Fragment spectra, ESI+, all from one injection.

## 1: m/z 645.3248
43.017	15	C2H3O+
57.069	16	C4H9+
59.048	11	C3H7O+
73.046	14
83.048	12	C5H7O+
107.084	10
127.110	10
131.084	12	C10H11+
137.097	16
143.084	22
147.080	100	C10H11O+
149.132	16	C11H17+
155.008	11
157.100	15	C12H13+
159.079	24	C11H11O+
161.096	43	C11H13O+
163.112	11	C11H15O+
167.106	20	C10H15O2+
169.100	13	C13H13+
171.079	90	C12H11O+
174.065	8
187.077	12
189.089	59
195.061	25	C8H12NaO4+
203.106	18	C13H15O2+
204.111	12
206.090	17
210.063	9
211.071	9	C12H12NaO2+
213.090	38	C14H13O2+
231.099	8	C12H16NaO3+
249.111	9	C14H17O4+
253.084	26
341.136	64
397.200	13
467.242	12
Interpretation: Best ion formula, uncertain: C33H50NaO11+. A better scan would help confirm this. Confidence 0.79. Observed at 4.6 min.

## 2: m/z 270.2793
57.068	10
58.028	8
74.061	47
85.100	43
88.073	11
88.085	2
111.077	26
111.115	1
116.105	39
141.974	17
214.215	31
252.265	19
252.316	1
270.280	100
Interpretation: Likely formula C17H35NO ([M+H]+, ion C17H36NO+). Observed at 4.6 min.

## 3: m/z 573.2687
55.054	19	C4H7+
55.082	1
57.069	45	C4H9+
57.960	1
62.981	7
81.032	5	C3H6NaO+
83.049	100	C5H7O+ (piece *C(=O)C(C)=CC)
83.083	9
83.093	5
83.105	3
95.977	3
109.099	3
127.111	24	C8H15O+ (piece *C(=O)CCCCCCC)
133.065	5	C9H9O+
139.035	3
147.043	6	C9H7O2+
177.054	7	C10H9O3+
179.069	3
189.091	8	C12H13O2+
210.086	8
237.144	7	C12H22NaO3+
243.156	4
289.105	6
397.323	1
473.207	3
502.280	1
569.631	2
Interpretation: [M+Na]+ of C29H42O10, probably Neohelmanthicin B, CC=C(C)C(=O)OC(c1cc(OC)c2c(c1)OCO2)C(C)OC(=O)C(C)(O)C(C)OC(=O)CCCCCCC. Confidence 0.74. Observed at 4.6 min.
Candidates for C29H42O10 [M+Na]+, with the chance of each: Neohelmanthicin B, CC=C(C)C(=O)OC(c1cc(OC)c2c(c1)OCO2)C(C)OC(=O)C(C)(O)C(C)OC(=O)CCCCCCC: 0.74; something else: 0.26

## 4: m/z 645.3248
123.114	22
147.080	51	C10H11O+
163.110	22	C9H16NaO+
165.091	31	C10H13O2+
189.087	9	C10H14NaO2+
203.106	31	C13H15O2+
205.086	46	C12H13O3+
213.088	14	C12H14NaO2+
231.101	66	C14H15O3+
249.113	15	C14H17O4+
283.087	13
334.039	11
337.194	21	C26H25+
341.136	46
348.135	20	C22H20O4+•
353.134	20
375.218	8	C22H31O5+
397.199	39
407.244	16	C23H35O6+
467.241	26	C26H36NaO6+
485.248	100	C26H38NaO7+
485.315	9
486.247	22	C24H38O10+•
497.250	41	C27H38NaO7+
498.253	22
529.386	13
545.272	70
547.334	20
557.271	71
581.927	16
585.305	92
586.454	14
613.419	8
628.375	7
641.173	13
645.326	71	precursor
Interpretation: Best ion formula, uncertain: C33H50NaO11+. Confidence 0.53. Observed at 4.6 min.

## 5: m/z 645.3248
57.033	77	C3H5O+
57.058	9
83.048	56	C5H7O+
94.064	25
99.080	19	C6H11O+
109.101	31	C8H13+
143.085	71	C11H11+
147.081	72	C10H11O+
147.104	14
149.094	33	C8H14NaO+
157.101	17	C12H13+
159.040	35
159.081	17
161.094	100
171.081	52	C12H11O+
174.101	26
178.998	26
185.096	59	C13H13O+
189.089	83	C10H14NaO2+
205.086	68	C12H13O3+
205.833	9
211.155	12
213.091	27	C14H13O2+
226.057	15
226.073	9
231.102	86	C14H15O3+
237.084	41
259.154	18	C13H23O5+
320.125	32	C17H20O6+•
329.208	32	C19H30NaO3+
341.136	20
396.239	75
397.195	33	C22H30NaO5+
467.240	49	C26H36NaO6+
492.745	13
577.403	10
Interpretation: Best ion formula, uncertain: C33H50NaO11+. A better scan would help confirm this. Confidence 0.79. Observed at 4.6 min.

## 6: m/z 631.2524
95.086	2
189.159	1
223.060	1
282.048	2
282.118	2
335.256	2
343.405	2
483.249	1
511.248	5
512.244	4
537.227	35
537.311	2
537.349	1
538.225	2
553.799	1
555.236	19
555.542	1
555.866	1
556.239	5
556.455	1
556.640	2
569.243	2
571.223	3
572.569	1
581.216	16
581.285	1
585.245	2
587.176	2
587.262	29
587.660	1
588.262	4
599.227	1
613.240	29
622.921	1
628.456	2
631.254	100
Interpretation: Formula candidates: C28H43N2O12S+ (score 0.14, explains 87%). Precursor loses H2O to 613.240, CO2 to 587.262. Fragments with one fitting formula: 95.086 C7H11+. Observed at 4.6 min.

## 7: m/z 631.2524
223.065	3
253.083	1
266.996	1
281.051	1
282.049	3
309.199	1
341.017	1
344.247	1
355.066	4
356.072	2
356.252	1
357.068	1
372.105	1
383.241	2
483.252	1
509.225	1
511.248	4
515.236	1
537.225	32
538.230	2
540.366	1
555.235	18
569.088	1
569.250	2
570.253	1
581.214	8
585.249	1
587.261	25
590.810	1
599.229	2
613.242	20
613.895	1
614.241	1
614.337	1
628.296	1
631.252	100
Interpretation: Formula candidates: C28H43N2O12S+ (score 0.32, explains 95%). Precursor loses H2O to 613.242, CO2 to 587.261. Observed at 4.7 min.

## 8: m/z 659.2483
111.043	6	C6H7O2+
135.116	6	C10H15+
143.084	7	C11H11+
171.081	20	C12H11O+
189.090	7	C12H13O2+
203.105	13	C13H15O2+
205.084	4
209.057	7	C12H10NaO2+
210.068	7
210.114	6
213.089	7
231.099	9
272.145	5
311.125	7
355.152	4
374.235	7
458.210	10
462.115	4
462.228	8	C28H32NO5+
495.173	7	C29H28NaO6+
499.256	5
514.192	6
526.227	4
540.171	14
551.207	21
552.209	9
554.189	4
561.404	6
599.225	100	C34H32N4NaO5+ (C2H4O2 lost)
599.428	5
600.228	14
609.206	12
612.225	8
627.218	14	C35H32N4NaO6+ (CH4O lost)
641.236	20	C36H34N4NaO6+ (H2O lost)
659.249	85	precursor
Interpretation: Likely formula C36H36N4O7 ([M+Na]+, ion C36H36N4NaO7+). Another ion of the same compound would help confirm this. Confidence 0.74. Observed at 4.7 min.

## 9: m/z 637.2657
57.068	7
71.083	4
260.136	5
285.185	6	C19H25O2+
311.197	5	C16H27N2O4+
315.189	5
331.187	6
344.120	9
404.174	5	C27H22N3O+
416.191	6
433.196	7
445.202	8
458.211	4	C32H28NO2+
471.218	6
473.194	12
486.196	6	C35H24N3+
500.179	7	C28H26N3O6+
500.216	4	C29H30N3O5+
503.240	12
507.239	6
517.223	4
527.206	8
527.338	8
528.289	4
531.239	18
532.206	6	C29H30N3O7+
550.251	4
559.061	4
559.233	100	C34H31N4O4+ (C2H6O3 lost)
559.539	4
576.272	5
577.277	4
587.229	21	C35H31N4O5+ (CH6O2 lost)
591.260	7	C35H35N4O5+ (CH2O2 lost)
620.255	4
637.270	5	precursor
Interpretation: Likely formula C36H36N4O7 ([M+H]+, ion C36H37N4O7+). Likely class: Tetrapyrroles and derivatives. Confidence 0.79. Observed at 4.8 min.
Candidates for C36H36N4O7 [M+H]+, with the chance of each: C=CC1=C(C)c2cc3nc(cc4[nH]c(cc5[nH]c(cc1n2)c(CO)c5CCC(=O)O)c(CCC(=O)O)c4C)C(COC(C)=O)=C3C=C (in silico): 0.06; C=Cc1c(C)c2cc3[nH]c(cc4nc(cc5nc(cc1[nH]2)C(COC(C)=O)=C5CCC(=O)O)C(CCC(=O)O)=C4C)c(CO)c3C=C (in silico): 0.04; something else: 0.90

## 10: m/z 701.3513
43.017	50	C2H3O+
57.069	73	C4H9+
83.049	72	C5H7O+
111.115	17
127.111	27	C8H15O+
128.060	17
137.020	19	C5H6NaO3+
143.084	47	C11H11+
157.099	21
160.086	36
161.096	30	C11H13O+
165.064	20
171.080	52	C12H11O+
185.094	31
186.102	19	C13H14O+•
187.110	19
188.082	31	C12H12O2+•
189.089	94	C10H14NaO2+
205.085	27	C12H13O3+
210.066	17
213.089	43
215.105	23
231.101	100	C14H15O3+
237.088	32	C14H14NaO2+
241.086	22	C15H13O3+
249.111	31	C14H17O4+
253.083	20
255.095	19
257.152	19
335.217	21	C18H32NaO4+
337.133	20
337.173	18
541.284	18
573.342	20
613.369	27
656.420	17
Interpretation: Best ion formula, uncertain: C36H54NaO12+. A better scan would help confirm this. Confidence 0.87. Observed at 4.8 min.

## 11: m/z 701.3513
43.017	23	C2H3O+
55.053	12	C4H7+
83.049	28	C5H7O+
83.084	10	C6H11+
95.083	9
119.048	14	C8H7O+
137.131	12	C10H17+
143.085	76	C11H11+
161.096	10	C11H13O+
171.080	55	C12H11O+
182.069	11	C11H11NaO+•
185.094	23	C11H14NaO+
188.080	17	C10H13NaO2+•
189.091	100	C12H13O2+
193.063	15	C12H10NaO+
213.089	42
231.100	57
233.078	10	C11H14NaO4+
237.087	24	C14H14NaO2+
249.112	15	C14H17O4+
251.088	12	C11H16NaO5+
259.096	10	C15H15O4+
277.104	28	C13H18NaO5+
281.114	14
299.088	10	C15H16NaO5+
325.138	9
335.219	18
336.205	10	C21H29NaO2+•
365.210	26
365.247	16	C25H33O2+
387.142	25
463.895	10
517.314	9
541.276	19
549.141	9
613.370	10
Interpretation: Best ion formula, uncertain: C36H54NaO12+. A better scan would help confirm this. Confidence 0.86. Observed at 4.8 min.

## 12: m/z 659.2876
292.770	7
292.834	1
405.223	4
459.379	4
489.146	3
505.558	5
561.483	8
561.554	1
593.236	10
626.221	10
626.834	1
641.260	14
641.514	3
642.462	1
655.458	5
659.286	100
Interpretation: Best ion formula, uncertain: C33H50NaO8P2+. Another ion of the same compound would help confirm this. Observed at 5.0 min.

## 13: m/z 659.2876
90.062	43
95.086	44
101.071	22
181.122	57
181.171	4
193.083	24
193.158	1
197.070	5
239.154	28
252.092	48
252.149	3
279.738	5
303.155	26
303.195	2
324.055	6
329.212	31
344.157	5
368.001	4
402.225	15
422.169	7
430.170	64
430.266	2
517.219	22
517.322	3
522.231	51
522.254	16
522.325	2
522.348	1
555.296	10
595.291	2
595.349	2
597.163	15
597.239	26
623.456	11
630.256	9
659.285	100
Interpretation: Fragments with one fitting formula: 101.071 C4H9N2O+, 95.086 C7H11+. Observed at 5.0 min.

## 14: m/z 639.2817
420.233	3
421.235	1
448.227	4
448.254	1
457.208	1
464.217	1
475.217	1
477.228	2
492.247	1
493.253	2
521.215	9	C31H29N4O4+
535.237	4
535.267	5
536.240	32
537.241	6	C33H33N2O5+
552.274	11	C35H38NO5+ (CHN3O2 lost)
552.702	1
561.246	3
563.231	2
563.270	3
565.242	3
575.221	2
579.261	5	C34H35N4O5+ (C2H4O2 lost)
580.261	2
593.272	6	C35H37N4O5+ (CH2O2 lost)
594.278	2
595.293	1
607.256	4
621.160	2
621.272	8	C36H37N4O6+ (H2O lost)
621.483	1
622.278	100	C36H38N4O6+•
622.406	2
622.608	2
623.277	3
639.281	45	precursor
Interpretation: Best ion formula, uncertain: C36H39N4O7+. Confidence 0.51. Observed at 5.1 min.
Candidates for C36H38N4O7 [M+H]+, with the chance of each: CCC1=C(C)C2=NC1=CC1=NC3=C(C4=NC(=CC5=NC(=C2)C(CC)=C5C)C(C)C4CCC(=O)OC)C(O)(C(=O)OC)OC(=O)C3=C1C (in silico): 0.08; C=CC1=C(C)C2=NC1=CC1=NC(=CC3=NC4=C(C5=NC(=C2)C(C)C5CC(O)C(=O)OC)C(O)(C(=O)OC)C(O)C4=C3C)C(CC)=C1C (in silico): 0.03; something else: 0.89

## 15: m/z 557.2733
55.053	41	C4H7+
57.033	1
57.069	12	C4H9+
83.049	100	C5H7O+
83.094	4
127.111	3
133.064	1
153.110	1
153.124	1
179.069	2
191.068	5
191.106	2
217.125	2
225.055	1
282.048	1
287.162	2
479.219	1
Interpretation: Best ion formula, uncertain: C29H42NaO9+. A better scan would help confirm this. Confidence 0.70. Observed at 5.2 min.

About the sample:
Species: Thapsia garganica
Preparation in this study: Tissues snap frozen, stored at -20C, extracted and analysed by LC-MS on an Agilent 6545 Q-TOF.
Title: Thapsia Chemical Defense
Tags: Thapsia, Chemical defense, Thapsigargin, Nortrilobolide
